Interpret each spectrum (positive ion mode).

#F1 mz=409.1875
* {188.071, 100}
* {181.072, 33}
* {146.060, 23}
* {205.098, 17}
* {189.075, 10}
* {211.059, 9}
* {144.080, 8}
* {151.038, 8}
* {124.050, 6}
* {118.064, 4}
[2M+H]+ of C11H12N2O2; best candidate, uncertain: Tryptophan, NC(Cc1c[nH]c2ccccc12)C(=O)O. Another ion of the same compound would help confirm this. Eluted at 0.9 min.
Peak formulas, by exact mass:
- 124.050 = C5H6N3O+
- 146.060 = C9H8NO+
- 181.072 = C7H9N4O2+
- 188.071 = C11H10NO2+
- 205.098 = C11H13N2O2+

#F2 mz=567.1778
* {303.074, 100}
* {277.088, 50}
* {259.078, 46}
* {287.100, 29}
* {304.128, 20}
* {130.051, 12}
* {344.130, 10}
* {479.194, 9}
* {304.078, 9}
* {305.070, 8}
Small ions: 130.051 C5H8NO3+. Tentative formulas, best first: C32H27N2O8+, score 0.17. Eluted at 1.5 min.

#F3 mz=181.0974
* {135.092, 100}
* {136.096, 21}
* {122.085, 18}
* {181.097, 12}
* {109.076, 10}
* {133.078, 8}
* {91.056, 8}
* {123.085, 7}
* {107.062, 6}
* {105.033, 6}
Best ion formula, uncertain: C9H13N2O2+. The call may need more than this one scan. Eluted at 2.2 min.
Peak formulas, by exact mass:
- 105.033 = C7H5O+ loss of C2H8N2O
- 109.076 = C6H9N2+ loss of C3H4O2
- 122.085 = C7H10N2+•
- 133.078 = C8H9N2+ loss of CH4O2
- 135.092 = C8H11N2+ loss of CH2O2
- 181.097 = C9H13N2O2+ (precursor)

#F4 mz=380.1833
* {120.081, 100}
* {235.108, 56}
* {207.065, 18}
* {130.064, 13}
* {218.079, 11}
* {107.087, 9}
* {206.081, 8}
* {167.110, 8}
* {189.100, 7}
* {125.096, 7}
Small ions: 120.081 C8H10N+. Possible markers: 120.081 (phenylalanine immonium). Tentative formulas, best first: C18H26N3O6+, score 0.41. Eluted at 2.8 min.

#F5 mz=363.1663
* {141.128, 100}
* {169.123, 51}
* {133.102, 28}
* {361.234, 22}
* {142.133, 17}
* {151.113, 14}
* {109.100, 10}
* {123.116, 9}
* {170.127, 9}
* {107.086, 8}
Best ion formula, uncertain: C16H27O9+. Another ion of the same compound would help confirm this. Eluted at 3.2 min.
Peak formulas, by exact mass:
- 107.086 = C8H11+
- 133.102 = C10H13+
- 141.128 = C9H17O+
- 151.113 = C10H15O+
- 169.123 = C10H17O2+

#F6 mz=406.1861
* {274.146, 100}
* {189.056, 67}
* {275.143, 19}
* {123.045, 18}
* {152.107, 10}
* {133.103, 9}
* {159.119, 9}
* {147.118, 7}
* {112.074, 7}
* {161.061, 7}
C21H28NO7+; most likely C21H27NO7 as [M+H]+. No structure assigned. This scan alone may not settle the call. Eluted at 3.7 min.
Structure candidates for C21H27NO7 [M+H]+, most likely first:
- O=C(C=CC=Cc1ccc(OC2OCC(O)C(O)C2O)c(O)c1)N1CCCCC1 (in silico) (7%)
- O=C(C=CC=Cc1ccc(O)c(OC2OCC(O)C(O)C2O)c1)N1CCCCC1 (in silico) (6%)
- none of these (87%)
Peak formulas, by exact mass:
- 123.045 = C7H7O2+
- 133.103 = C10H13+
- 147.118 = C11H15+
- 152.107 = C9H14NO+
- 161.061 = C10H9O2+
- 189.056 = C11H9O3+
- 274.146 = C16H20NO3+
- 275.143 = C20H19O+

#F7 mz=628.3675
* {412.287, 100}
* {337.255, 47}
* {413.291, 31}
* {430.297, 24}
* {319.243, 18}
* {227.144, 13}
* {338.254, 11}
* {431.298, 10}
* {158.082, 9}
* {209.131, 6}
C32H54NO11+; most likely C32H53NO11 as [M+H]+. No structure assigned. Eluted at 4.4 min.

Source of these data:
Source: Homo sapiens
Acquired on: maXis
Study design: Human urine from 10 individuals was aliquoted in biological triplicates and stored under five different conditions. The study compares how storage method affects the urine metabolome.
This injection: treatment: storage in fridge for 24 hours; material: urine
Project: Urine Storage Study 5.16.22
